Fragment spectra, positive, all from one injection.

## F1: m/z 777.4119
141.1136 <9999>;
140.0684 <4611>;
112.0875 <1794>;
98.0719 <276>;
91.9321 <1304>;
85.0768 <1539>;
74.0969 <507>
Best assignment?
Low-mass fragments fit 141.1136 C6H13N4+, 85.0768 C4H9N2+, 74.0969 C4H12N+. No confident formula. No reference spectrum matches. RT = 250 s

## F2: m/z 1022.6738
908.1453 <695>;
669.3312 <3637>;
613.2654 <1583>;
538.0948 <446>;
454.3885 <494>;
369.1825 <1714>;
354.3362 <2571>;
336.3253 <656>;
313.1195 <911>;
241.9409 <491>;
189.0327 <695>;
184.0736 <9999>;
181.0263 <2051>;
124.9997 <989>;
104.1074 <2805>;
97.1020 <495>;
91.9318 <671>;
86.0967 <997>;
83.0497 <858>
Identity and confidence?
Low-mass fragments fit 104.1074 C5H14NO+, 86.0967 C5H12N+. Commonly read as 104.1074 (choline), though other structures fit. No confident formula. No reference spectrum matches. RT = 295 s

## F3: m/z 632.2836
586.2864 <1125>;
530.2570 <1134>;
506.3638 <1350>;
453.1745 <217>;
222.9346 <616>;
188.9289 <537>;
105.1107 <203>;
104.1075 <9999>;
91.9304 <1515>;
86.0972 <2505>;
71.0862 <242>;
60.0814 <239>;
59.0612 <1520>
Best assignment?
Low-mass fragments fit 104.1075 C5H14NO+, 86.0972 C5H12N+, 59.0612 C2H7N2+. Commonly read as 104.1075 (choline), 86.0972 (leucine or isoleucine immonium), though other structures fit. No confident formula. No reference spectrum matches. RT = 296 s

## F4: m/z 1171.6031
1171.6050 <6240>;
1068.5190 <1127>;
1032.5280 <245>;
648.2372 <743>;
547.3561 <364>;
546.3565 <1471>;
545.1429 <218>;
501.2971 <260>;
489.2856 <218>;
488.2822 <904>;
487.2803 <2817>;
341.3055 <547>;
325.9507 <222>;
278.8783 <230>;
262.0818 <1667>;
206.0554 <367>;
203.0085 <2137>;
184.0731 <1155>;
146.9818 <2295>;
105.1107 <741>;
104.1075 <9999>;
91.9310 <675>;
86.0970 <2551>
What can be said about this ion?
Low-mass fragments fit 104.1075 C5H14NO+, 86.0970 C5H12N+. Commonly read as 104.1075 (choline), though other structures fit. No confident formula. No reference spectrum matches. RT = 297 s

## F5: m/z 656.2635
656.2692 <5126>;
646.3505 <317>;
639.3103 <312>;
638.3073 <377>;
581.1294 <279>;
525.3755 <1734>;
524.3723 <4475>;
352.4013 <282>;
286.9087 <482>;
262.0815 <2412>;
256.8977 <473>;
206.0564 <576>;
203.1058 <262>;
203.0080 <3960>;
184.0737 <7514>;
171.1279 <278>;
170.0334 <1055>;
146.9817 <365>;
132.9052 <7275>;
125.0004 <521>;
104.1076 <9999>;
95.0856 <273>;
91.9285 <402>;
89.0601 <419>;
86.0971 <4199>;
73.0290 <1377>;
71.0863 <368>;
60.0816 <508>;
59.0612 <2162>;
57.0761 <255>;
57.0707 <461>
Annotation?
Low-mass fragments fit 104.1076 C5H14NO+, 86.0971 C5H12N+, 73.0290 C3H5O2+, 60.0816 C3H10N+, 59.0612 C2H7N2+. Commonly read as 104.1076 (choline), though other structures fit. No confident formula. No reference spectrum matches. RT = 297 s

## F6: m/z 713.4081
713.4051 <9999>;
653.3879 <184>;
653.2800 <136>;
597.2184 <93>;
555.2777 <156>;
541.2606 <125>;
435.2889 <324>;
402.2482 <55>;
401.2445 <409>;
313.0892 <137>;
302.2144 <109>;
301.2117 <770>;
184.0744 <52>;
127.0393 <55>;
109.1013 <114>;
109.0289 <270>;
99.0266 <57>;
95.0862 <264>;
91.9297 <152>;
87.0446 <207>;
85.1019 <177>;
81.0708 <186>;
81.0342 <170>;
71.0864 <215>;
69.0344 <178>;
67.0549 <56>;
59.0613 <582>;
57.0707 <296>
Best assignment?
Precursor loses C2H4O2 to 653.3879. Low-mass fragments fit 109.1013 C8H13+, 95.0862 C7H11+, 87.0446 C4H7O2+, 85.1019 C6H13+, 81.0708 C6H9+, 71.0864 C5H11+, 69.0344 C4H5O+, 67.0549 C5H7+, 59.0613 C2H7N2+, 57.0707 C4H9+. No confident formula. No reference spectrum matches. RT = 313 s

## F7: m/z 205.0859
181.9792 <935>;
163.9685 <1952>;
158.9632 <352>;
150.0269 <583>;
149.0235 <9999> C8H5O3+ loss of C4H8;
140.9526 <434>;
122.9422 <234>;
121.0286 <557> C7H5O2+ loss of C5H8O;
119.9790 <1033>;
78.9528 <442>;
57.0707 <893> C4H9+
What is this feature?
Tentatively Monobutyl phthalate, CCCCOC(=O)c1ccccc1C(=O)O or a related isomer (C12H14O4, [M+H-H2O]+). Estimated probability 0.55. RT = 321 s.
Chance of each structure for C12H14O4 [M+H-H2O]+: Monobutyl phthalate, CCCCOC(=O)c1ccccc1C(=O)O (21%) | other (79%)

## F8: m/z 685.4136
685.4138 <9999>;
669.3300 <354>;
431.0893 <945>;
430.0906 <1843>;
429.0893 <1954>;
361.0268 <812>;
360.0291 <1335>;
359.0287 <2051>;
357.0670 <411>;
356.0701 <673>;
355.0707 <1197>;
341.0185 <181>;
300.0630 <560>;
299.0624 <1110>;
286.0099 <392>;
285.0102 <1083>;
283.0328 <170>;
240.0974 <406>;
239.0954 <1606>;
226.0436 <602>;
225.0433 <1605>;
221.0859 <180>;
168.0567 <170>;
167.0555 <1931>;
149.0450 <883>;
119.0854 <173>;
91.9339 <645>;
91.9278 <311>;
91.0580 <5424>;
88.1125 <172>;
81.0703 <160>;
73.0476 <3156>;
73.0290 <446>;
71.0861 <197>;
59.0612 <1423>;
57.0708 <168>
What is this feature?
Likely siloxane background ion. Estimated probability 0.95. RT = 336 s

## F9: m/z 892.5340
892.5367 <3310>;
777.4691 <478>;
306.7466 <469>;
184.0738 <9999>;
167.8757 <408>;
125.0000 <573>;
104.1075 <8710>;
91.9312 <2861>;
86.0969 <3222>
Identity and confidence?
Low-mass fragments fit 104.1075 C5H14NO+, 86.0969 C5H12N+. Commonly read as 104.1075 (choline), though other structures fit. No confident formula. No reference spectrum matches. RT = 351 s

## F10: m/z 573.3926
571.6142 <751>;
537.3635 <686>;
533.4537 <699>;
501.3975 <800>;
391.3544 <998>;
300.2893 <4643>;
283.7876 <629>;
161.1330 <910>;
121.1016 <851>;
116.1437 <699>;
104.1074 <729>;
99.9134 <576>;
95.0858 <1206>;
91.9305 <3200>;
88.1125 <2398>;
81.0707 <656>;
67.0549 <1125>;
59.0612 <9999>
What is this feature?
Low-mass fragments fit 161.1330 C12H17+, 121.1016 C9H13+, 116.1437 C7H18N+, 104.1074 C5H14NO+, 95.0858 C7H11+, 88.1125 C5H14N+, 81.0707 C6H9+, 67.0549 C5H7+, 59.0612 C2H7N2+. No confident formula. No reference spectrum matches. RT = 360 s

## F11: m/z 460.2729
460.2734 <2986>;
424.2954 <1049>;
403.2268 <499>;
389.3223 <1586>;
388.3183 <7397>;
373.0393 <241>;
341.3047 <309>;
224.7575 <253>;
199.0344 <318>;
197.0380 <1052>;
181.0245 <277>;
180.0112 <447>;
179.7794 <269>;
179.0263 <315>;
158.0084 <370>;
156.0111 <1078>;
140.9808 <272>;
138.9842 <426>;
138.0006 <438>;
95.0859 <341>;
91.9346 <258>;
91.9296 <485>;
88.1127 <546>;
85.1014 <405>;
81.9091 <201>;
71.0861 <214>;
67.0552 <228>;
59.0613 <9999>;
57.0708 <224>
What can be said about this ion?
Low-mass fragments fit 88.1127 C5H14N+, 59.0613 C2H7N2+. No confident formula. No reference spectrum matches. RT = 384 s

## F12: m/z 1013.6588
1013.6511 <562> C48H100N2NaO14P2+ (precursor);
978.5181 <318>;
977.5098 <290>;
956.6189 <431>;
955.6080 <1477> C46H94NaO14P2+ loss of C2H6N2;
954.6247 <506>;
758.4178 <365>;
757.4171 <1429> C32H68N2NaO12P2+;
756.4196 <286>;
723.5117 <291>;
722.5007 <305>;
721.4989 <668>;
718.3738 <227>;
717.3721 <1089>;
716.3738 <263>;
700.3635 <443>;
699.3627 <1638>;
698.3704 <453> C28H62NO14P2+;
501.1780 <647>;
478.1601 <275>;
379.2138 <228>;
377.2140 <376>;
321.1441 <266>;
319.1419 <250>;
317.1434 <332>;
259.1702 <383>;
185.0775 <432>;
184.0736 <9999>;
146.9817 <266>;
140.9812 <222>;
138.9846 <306>;
125.0001 <1409>;
104.1074 <280>;
86.0971 <2710> C5H12N+;
71.0737 <309>
Best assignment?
Likely the lipid LPC 16:0 (C24H50NO7P, [2M+Na]+). This ion alone may not settle the call. Estimated probability 0.73. RT = 394 s

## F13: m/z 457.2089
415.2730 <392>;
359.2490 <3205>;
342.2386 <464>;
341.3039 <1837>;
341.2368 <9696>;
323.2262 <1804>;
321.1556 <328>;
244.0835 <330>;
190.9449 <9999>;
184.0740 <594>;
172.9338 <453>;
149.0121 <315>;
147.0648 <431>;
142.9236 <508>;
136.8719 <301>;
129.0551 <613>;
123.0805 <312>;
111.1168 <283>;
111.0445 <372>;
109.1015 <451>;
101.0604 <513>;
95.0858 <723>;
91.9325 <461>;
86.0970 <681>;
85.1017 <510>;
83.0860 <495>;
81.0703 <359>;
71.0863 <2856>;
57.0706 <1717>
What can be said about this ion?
Low-mass fragments fit 95.0858 C7H11+, 86.0970 C5H12N+, 85.1017 C6H13+, 71.0863 C5H11+, 57.0706 C4H9+. No confident formula. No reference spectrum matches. RT = 401 s

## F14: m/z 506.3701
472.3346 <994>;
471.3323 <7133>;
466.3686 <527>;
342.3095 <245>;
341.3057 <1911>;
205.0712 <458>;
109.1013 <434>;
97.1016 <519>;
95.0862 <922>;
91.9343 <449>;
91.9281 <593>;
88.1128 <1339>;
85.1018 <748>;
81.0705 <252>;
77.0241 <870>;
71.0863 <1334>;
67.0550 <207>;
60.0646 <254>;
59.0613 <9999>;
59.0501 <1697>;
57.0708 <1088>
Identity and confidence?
Low-mass fragments fit 97.1016 C7H13+, 95.0862 C7H11+, 88.1128 C5H14N+, 85.1018 C6H13+, 77.0241 C2H5O3+, 71.0863 C5H11+, 59.0613 C2H7N2+, 59.0501 C3H7O+, 57.0708 C4H9+. No confident formula. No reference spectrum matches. RT = 426 s

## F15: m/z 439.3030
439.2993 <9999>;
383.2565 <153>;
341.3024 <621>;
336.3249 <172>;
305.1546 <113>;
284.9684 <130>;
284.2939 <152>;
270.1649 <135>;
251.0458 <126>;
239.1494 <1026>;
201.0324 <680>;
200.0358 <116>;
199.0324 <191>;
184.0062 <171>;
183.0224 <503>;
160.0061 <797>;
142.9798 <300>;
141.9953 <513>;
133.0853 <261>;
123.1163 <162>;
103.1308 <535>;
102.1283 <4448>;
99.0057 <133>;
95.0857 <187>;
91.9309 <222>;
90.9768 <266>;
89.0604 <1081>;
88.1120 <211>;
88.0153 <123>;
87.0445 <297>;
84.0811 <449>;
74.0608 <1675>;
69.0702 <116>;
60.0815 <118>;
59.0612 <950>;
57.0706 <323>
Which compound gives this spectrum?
Low-mass fragments fit 102.1283 C6H16N+, 89.0604 C4H9O2+, 87.0445 C4H7O2+, 84.0811 C5H10N+, 74.0608 C3H8NO+, 59.0612 C2H7N2+, 57.0706 C4H9+. Commonly read as 89.0604 (polyethylene glycol unit), though other structures fit. No confident formula. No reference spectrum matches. RT = 430 s

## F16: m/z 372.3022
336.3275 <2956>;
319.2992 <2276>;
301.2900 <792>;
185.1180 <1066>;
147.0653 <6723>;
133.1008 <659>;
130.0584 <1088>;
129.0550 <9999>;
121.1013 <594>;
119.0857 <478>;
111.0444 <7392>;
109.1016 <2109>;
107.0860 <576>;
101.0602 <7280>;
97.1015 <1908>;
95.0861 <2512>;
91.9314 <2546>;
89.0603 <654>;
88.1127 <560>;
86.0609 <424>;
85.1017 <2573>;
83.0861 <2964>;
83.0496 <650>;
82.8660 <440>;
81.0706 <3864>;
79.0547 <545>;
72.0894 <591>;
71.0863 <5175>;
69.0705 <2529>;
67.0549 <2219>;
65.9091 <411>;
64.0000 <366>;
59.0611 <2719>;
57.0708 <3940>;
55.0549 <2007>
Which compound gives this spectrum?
Precursor loses HCl to 336.3275. Low-mass fragments fit 121.1013 C9H13+, 109.1016 C8H13+, 107.0860 C8H11+, 97.1015 C7H13+, 95.0861 C7H11+, 89.0603 C4H9O2+, 88.1127 C5H14N+, 85.1017 C6H13+, 83.0861 C6H11+, 81.0706 C6H9+, 79.0547 C6H7+, 71.0863 C5H11+, 69.0705 C5H9+, 67.0549 C5H7+, 59.0611 C2H7N2+, 57.0708 C4H9+, 55.0549 C4H7+. No confident formula. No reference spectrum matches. RT = 432 s

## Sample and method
Source: Homo sapiens
MS platform: Q-Exactive
Preparation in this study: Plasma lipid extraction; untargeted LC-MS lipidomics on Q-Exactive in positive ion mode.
Material: plasma
Clinical group: normal control
Method: positive mode LC-MS, Q-Exactive
Data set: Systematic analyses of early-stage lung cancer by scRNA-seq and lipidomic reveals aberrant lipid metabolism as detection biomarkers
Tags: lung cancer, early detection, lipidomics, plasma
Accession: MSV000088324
